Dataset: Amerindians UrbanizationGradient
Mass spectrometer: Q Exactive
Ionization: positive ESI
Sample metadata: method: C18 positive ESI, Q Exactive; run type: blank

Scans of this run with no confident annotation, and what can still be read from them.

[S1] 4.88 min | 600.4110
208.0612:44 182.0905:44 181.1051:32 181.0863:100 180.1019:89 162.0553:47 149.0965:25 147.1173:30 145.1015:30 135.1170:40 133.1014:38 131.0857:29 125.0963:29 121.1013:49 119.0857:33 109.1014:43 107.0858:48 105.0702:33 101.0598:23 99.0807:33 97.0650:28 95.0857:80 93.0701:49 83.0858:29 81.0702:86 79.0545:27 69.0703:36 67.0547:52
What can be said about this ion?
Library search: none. Ranked ion formulas (unconfirmed): C32H58NO9+ (score 0.45, explains 91%). Small ions: 95.0857 C7H11+, 81.0702 C6H9+, 67.0547 C5H7+.

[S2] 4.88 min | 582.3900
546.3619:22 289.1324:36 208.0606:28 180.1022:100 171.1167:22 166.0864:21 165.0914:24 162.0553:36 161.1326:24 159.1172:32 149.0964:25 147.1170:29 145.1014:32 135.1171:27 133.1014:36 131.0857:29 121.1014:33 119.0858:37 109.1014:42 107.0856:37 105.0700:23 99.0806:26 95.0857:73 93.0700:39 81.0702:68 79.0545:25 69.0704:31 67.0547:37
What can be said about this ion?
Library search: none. Ranked ion formulas (unconfirmed): C32H57NO6P+ (score 0.30, explains 100%). Small ions: 109.1014 C8H13+, 95.0857 C7H11+, 81.0702 C6H9+.

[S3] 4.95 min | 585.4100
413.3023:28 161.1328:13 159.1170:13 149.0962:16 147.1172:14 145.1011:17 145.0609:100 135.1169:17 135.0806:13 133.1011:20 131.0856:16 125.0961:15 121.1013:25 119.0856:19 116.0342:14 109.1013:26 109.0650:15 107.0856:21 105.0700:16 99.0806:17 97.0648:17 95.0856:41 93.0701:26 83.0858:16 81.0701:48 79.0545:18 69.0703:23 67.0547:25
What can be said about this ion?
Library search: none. Ranked ion formulas (unconfirmed): C31H57N2O8+ (score 0.13, explains 100%). Small ions: 145.0609 C5H9N2O3+, 95.0856 C7H11+, 81.0701 C6H9+.

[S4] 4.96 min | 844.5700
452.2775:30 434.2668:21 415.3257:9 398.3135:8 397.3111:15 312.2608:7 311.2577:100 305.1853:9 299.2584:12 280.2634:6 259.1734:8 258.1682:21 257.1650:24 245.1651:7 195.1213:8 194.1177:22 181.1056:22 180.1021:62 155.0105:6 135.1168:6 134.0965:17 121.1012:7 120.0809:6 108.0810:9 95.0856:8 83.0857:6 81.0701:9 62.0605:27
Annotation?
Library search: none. Formula: undetermined. Small ions: 134.0965 C9H12N+, 108.0810 C7H10N+, 62.0605 C2H8NO+.

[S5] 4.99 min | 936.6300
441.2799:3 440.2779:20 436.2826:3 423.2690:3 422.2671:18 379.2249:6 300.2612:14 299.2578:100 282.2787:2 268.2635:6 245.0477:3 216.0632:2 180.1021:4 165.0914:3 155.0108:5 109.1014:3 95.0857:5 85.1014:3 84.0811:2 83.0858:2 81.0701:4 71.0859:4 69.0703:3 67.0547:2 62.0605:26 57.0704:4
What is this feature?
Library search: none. Formula: undetermined. Small ions: 95.0857 C7H11+, 62.0605 C2H8NO+.

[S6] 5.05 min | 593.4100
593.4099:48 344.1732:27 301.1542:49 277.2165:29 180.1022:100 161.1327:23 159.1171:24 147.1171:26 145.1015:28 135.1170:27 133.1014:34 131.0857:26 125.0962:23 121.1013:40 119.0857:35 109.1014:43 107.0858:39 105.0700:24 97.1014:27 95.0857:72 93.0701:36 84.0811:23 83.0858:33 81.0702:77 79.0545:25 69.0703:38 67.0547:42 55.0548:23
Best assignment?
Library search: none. Formula: undetermined. Small ions: 109.1014 C8H13+, 95.0857 C7H11+, 81.0702 C6H9+.

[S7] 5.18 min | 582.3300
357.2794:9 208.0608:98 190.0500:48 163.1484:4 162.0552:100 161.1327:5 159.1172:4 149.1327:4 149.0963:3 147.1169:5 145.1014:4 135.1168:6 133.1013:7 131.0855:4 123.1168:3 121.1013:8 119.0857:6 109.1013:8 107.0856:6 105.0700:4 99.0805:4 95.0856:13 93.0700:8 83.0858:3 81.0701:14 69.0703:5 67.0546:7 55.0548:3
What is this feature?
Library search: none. Ranked ion formulas (unconfirmed): C30H48NO10+ (score 0.12, explains 100%). Small ions: 95.0856 C7H11+, 93.0700 C7H9+, 81.0701 C6H9+.

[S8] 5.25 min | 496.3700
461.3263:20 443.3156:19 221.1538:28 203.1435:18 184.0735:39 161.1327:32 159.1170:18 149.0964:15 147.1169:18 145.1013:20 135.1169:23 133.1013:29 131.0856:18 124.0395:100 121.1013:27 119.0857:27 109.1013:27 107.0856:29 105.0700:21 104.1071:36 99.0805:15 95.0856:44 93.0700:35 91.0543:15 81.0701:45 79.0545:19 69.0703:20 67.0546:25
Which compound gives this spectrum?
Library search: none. Formula: undetermined. Small ions: 104.1071 C5H14NO+, 95.0856 C7H11+, 81.0701 C6H9+.

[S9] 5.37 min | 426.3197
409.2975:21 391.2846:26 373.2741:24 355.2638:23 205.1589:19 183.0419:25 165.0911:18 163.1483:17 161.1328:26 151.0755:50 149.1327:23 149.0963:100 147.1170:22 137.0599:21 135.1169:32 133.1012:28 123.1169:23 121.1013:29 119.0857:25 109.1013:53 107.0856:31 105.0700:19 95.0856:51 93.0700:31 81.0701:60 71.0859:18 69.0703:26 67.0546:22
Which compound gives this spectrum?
Tentative composition C24H44NO5+. (p = 0.86)

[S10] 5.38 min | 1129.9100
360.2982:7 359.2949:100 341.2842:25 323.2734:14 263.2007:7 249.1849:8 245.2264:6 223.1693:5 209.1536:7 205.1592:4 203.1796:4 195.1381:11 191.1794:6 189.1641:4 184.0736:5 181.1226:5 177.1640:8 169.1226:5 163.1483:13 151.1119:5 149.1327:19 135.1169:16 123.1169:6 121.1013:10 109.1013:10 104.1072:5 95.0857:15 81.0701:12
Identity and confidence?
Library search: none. Formula: undetermined. Small ions: 149.1327 C11H17+, 135.1169 C10H15+, 95.0857 C7H11+.

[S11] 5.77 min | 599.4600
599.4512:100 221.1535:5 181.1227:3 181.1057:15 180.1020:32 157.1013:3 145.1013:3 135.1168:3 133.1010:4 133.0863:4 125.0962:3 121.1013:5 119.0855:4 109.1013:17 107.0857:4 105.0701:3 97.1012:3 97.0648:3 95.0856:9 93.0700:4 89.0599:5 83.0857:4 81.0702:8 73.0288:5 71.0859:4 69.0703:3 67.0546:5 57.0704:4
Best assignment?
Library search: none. Formula: undetermined. Small ions: 109.1013 C8H13+, 95.0856 C7H11+, 81.0702 C6H9+.

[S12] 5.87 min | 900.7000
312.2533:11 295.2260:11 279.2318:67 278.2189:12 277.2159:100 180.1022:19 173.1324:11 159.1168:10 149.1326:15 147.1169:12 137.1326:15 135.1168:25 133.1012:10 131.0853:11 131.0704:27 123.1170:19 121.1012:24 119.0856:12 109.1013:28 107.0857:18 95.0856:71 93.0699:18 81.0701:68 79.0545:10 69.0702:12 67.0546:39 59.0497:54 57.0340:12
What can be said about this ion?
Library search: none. Formula: undetermined. Small ions: 95.0856 C7H11+, 81.0701 C6H9+, 59.0497 C3H7O+.

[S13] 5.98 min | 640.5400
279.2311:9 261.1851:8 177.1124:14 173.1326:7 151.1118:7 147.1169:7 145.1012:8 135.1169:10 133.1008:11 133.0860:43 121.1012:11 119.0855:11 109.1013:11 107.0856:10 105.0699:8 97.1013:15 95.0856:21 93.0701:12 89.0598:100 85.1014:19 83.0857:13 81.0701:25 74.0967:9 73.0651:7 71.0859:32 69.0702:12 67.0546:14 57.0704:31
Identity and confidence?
Tentatively CCCCCCCCCCCCCCCCCCOCCOCCOCCOCCOCCOCCOCCOCCO or a related isomer (C34H70O9, [M+NH4]+). Likely class: Organooxygen compounds. (p = 0.55).
Candidates for C34H70O9 [M+NH4]+, with the chance of each: CCCCCCCCCCCCCCCCCCOCCOCCOCCOCCOCCOCCOCCOCCO, p=55% | not listed, p=45%

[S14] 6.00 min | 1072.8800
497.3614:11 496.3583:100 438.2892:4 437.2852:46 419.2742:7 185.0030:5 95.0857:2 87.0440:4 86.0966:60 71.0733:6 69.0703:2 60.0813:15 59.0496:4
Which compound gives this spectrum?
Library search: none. Formula: undetermined. Small ions: 86.0966 C5H12N+, 60.0813 C3H10N+.

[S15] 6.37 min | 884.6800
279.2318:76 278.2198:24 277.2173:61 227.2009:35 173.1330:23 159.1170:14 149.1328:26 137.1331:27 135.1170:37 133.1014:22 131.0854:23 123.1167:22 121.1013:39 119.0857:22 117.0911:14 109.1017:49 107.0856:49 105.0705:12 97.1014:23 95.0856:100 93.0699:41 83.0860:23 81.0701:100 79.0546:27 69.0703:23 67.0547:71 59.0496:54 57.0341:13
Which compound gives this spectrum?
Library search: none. Formula: undetermined. Small ions: 95.0856 C7H11+, 81.0701 C6H9+, 67.0547 C5H7+.

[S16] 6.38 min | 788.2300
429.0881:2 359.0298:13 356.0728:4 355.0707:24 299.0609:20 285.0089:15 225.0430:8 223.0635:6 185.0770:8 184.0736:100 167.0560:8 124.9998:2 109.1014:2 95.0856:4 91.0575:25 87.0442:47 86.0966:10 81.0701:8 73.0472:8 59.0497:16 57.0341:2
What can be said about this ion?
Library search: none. Formula: undetermined. Small ions: 87.0442 C4H7O2+, 86.0966 C5H12N+, 59.0497 C3H7O+.

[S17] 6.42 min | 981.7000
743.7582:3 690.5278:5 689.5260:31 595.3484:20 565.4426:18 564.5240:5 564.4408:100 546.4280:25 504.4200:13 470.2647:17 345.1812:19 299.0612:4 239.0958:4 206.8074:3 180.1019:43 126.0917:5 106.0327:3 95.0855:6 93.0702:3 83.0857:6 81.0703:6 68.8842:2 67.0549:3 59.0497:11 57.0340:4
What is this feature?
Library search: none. Formula: undetermined. Small ions: 83.0857 C6H11+, 81.0703 C6H9+, 59.0497 C3H7O+.

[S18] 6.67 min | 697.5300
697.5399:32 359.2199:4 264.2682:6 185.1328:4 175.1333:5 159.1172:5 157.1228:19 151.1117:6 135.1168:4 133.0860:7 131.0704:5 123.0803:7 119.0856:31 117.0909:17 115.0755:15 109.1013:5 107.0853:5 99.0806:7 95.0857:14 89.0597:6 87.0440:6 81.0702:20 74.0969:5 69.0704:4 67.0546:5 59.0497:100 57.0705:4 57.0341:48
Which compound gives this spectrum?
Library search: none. Formula: undetermined. Small ions: 119.0856 C9H11+, 59.0497 C3H7O+, 57.0341 C3H5O+.

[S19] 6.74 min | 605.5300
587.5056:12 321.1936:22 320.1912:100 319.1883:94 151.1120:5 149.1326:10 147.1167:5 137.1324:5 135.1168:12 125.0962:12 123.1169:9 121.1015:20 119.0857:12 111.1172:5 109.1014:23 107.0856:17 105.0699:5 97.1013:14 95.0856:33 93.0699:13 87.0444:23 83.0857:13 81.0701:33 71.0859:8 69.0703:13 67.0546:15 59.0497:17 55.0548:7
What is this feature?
Tentative composition C38H70NO4+. What was isolated is the M+1 isotope of that ion. (p = 0.81)
